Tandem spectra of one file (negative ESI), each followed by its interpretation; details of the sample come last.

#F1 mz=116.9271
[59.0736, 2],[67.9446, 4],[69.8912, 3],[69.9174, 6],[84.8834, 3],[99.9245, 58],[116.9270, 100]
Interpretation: Likely inorganic or metal-containing ion. tR 1143 s.

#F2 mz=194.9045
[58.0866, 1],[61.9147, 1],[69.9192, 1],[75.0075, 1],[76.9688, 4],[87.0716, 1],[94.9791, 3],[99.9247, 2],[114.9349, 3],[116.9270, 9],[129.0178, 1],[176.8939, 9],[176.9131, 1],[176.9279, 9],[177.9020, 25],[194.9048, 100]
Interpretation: Likely inorganic or metal-containing ion. tR 1221 s.

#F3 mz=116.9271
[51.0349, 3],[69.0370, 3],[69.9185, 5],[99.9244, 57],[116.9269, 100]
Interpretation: Likely inorganic or metal-containing ion. tR 948 s.

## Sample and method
Source: Mus musculus
Instrument: Thermo Q Exactive Orbitrap
Preparation in this study: Retinas extracted in 80% methanol with isotope-labelled amino acid standards, bead homogenized, dried, reconstituted in water. Z-HILIC/pHILIC column, pH 9 gradient, Q Exactive Orbitrap with polarity switching.
Time: postnatal day 17
Health: oxygen-induced retinopathy
Strain: C57BL/6J
Dose: 0.6 ug/g body weight
Material: retina
Treatment: L-serine
Study: Exogenous L-serine supply protects against retinopathy of prematurity in a murine model
